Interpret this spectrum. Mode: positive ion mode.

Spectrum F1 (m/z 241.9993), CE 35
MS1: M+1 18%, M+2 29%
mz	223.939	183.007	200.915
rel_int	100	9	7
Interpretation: Reads as inorganic or metal-containing ion. It comes off at 607 s.

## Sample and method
Listed for the study as a whole: Petroselinum crispum, blank sample
Mass spectrometer: LTQ-FT (Thermo Fisher Scientific)
Run details: organism: Petroselinum crispum; tissue: root; cultivar: Paramount; treatment: cultivation shelf grown, 15N labeled
Study: LC-MS analysis of parsley
